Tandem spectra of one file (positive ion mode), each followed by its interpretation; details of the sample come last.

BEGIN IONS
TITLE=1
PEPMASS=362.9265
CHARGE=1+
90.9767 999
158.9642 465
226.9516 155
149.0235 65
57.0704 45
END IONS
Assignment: Reads as salt cluster ion (C5H5O10Na6+). (p = 0.94). RT 428 s.

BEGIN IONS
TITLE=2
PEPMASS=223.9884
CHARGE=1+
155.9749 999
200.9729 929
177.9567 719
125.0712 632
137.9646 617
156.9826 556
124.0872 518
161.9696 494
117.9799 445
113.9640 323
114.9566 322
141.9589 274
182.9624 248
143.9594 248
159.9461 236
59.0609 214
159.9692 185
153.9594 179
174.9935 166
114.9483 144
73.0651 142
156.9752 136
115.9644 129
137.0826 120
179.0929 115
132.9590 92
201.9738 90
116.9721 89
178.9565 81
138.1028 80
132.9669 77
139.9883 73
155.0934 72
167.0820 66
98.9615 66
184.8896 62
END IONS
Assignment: Reads as inorganic or metal-containing ion. (p = 0.80). RT 430 s.

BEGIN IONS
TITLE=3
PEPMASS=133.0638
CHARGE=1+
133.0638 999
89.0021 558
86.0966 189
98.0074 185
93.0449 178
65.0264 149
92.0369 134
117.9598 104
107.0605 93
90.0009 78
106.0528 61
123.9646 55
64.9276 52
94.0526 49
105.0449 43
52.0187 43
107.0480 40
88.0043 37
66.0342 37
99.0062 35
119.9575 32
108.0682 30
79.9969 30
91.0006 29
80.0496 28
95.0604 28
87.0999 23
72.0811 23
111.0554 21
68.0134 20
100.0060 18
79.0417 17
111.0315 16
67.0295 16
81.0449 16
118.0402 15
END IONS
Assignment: Precursor loses HCN to 106.0528. By mass alone: 105.0449 C6H5N2+, 93.0449 C5H5N2+, 86.0966 C5H12N+, 66.0342 C4H4N+. Possible markers: 86.0966 (leucine or isoleucine immonium). RT 431 s.

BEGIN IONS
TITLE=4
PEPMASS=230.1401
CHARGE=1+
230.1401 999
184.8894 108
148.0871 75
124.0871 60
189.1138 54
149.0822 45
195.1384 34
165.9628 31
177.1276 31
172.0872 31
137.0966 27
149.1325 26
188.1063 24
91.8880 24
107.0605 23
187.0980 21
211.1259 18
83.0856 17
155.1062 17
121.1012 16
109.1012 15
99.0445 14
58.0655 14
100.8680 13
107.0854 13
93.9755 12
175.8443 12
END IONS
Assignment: Ion formula probably C12H16N5+. This scan alone may not settle the call. (p = 0.85). RT 432 s.

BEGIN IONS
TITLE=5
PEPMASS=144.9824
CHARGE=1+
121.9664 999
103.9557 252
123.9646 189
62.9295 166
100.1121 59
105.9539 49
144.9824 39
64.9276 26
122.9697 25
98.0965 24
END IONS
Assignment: Reads as inorganic or metal-containing ion. (p = 0.80). RT 437 s.

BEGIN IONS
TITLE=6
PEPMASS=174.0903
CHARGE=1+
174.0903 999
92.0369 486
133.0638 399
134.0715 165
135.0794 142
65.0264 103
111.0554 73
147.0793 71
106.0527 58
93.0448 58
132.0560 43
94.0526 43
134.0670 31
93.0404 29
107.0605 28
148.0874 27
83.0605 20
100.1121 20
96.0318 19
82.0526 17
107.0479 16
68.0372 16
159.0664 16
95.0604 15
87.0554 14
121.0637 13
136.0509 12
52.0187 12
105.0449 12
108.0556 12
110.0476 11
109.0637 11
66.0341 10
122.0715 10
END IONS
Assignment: Precursor loses HCN to 147.0793. By mass alone: 134.0715 C7H8N3+, 132.0560 C7H6N3+, 107.0605 C6H7N2+. RT 438 s.

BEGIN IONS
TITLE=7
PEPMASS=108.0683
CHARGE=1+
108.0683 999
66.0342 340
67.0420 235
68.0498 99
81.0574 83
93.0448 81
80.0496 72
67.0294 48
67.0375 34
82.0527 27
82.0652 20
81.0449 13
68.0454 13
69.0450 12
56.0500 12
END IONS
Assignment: Precursor loses HCN to 81.0574. By mass alone: 93.0448 C5H5N2+, 80.0496 C5H6N+, 68.0498 C4H6N+, 67.0294 C3H3N2+, 66.0342 C4H4N+. RT 445 s.

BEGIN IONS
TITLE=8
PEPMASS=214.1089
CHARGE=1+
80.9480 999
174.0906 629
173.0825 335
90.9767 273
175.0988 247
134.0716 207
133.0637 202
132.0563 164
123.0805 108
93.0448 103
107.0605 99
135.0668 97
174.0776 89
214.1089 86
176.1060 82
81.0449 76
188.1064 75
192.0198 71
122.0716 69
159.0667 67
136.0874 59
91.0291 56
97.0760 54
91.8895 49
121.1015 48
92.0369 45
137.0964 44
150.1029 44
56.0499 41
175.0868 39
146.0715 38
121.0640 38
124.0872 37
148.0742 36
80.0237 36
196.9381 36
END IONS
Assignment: Composition C11H12N5+; not identified further. This scan alone may not settle the call. (p = 0.94). RT 447 s.

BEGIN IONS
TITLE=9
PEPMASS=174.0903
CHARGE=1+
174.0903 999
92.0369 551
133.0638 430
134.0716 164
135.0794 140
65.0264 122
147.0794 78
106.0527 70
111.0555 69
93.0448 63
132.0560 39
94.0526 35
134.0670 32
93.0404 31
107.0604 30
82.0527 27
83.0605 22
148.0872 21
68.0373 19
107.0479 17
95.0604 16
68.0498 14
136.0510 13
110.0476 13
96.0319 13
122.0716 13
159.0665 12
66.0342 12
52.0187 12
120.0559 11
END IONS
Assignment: Precursor loses HCN to 147.0794. By mass alone: 134.0716 C7H8N3+, 132.0560 C7H6N3+, 107.0604 C6H7N2+. RT 448 s.

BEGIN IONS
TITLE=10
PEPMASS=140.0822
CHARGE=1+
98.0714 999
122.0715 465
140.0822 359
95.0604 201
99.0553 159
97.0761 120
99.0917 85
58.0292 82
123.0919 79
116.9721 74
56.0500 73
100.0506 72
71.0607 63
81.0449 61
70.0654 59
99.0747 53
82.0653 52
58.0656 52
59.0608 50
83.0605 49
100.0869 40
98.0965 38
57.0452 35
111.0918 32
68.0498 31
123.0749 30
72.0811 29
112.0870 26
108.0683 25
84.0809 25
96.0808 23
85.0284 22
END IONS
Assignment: Precursor loses H2O to 122.0715, C2H2O to 98.0714, HNCO to 97.0761, CH3NO to 95.0604. Likely formula C6H9N3O ([M+H]+, ion C6H10N3O+). (p = 0.85). RT 449 s.

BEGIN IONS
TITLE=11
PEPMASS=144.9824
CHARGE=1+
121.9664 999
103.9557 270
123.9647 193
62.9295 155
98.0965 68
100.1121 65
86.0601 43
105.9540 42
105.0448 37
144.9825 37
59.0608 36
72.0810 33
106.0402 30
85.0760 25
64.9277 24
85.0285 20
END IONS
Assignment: Reads as inorganic or metal-containing ion. (p = 0.80). RT 450 s.

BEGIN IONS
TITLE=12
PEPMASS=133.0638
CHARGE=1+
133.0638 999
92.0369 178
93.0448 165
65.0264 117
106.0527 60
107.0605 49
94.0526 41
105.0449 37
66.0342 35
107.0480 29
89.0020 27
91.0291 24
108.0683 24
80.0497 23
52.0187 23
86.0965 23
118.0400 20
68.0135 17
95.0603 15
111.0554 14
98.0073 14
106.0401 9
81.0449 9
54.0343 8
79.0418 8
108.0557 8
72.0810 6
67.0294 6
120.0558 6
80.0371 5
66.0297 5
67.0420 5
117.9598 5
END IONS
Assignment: Precursor loses HCN to 106.0527. By mass alone: 118.0400 C6H4N3+, 105.0449 C6H5N2+, 93.0448 C5H5N2+, 91.0291 C5H3N2+, 86.0965 C5H12N+, 66.0342 C4H4N+. RT 452 s.

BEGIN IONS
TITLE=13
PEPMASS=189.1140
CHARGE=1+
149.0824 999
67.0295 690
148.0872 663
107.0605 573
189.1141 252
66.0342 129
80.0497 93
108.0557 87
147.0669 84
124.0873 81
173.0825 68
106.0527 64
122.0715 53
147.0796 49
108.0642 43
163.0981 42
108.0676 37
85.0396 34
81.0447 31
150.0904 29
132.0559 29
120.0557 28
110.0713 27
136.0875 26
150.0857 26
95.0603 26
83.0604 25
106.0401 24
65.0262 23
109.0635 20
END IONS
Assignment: Ion formula probably C10H13N4+. (p = 0.69). RT 454 s.

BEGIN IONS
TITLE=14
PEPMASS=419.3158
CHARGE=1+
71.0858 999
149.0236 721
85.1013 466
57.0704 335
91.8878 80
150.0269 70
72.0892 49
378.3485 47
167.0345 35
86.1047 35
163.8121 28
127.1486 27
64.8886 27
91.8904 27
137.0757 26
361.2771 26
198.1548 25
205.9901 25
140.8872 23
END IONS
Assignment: By mass alone: 85.1013 C6H13+, 71.0858 C5H11+, 57.0704 C4H9+. Tentative formulas, best first: C26H43O4+ 0.89. The first would be C26H42O4 as [M+H]+. RT 456 s.

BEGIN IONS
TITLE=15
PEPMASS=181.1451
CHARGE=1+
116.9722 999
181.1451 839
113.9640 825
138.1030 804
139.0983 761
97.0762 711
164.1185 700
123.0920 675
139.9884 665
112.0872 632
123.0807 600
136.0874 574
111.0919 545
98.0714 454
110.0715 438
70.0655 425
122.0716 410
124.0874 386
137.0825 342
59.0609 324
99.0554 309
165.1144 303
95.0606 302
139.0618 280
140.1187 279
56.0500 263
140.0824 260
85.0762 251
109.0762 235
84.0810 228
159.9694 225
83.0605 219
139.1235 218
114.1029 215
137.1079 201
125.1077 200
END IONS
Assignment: Precursor loses NH3 to 164.1185, C3H6 to 139.0983, C2H7N to 136.0874, C3H9N to 122.0716. Composition C9H17N4+; not identified further. This scan alone may not settle the call. (p = 0.96). RT 458 s.

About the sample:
Species: Homo sapiens
Instrument: Q Exactive
Study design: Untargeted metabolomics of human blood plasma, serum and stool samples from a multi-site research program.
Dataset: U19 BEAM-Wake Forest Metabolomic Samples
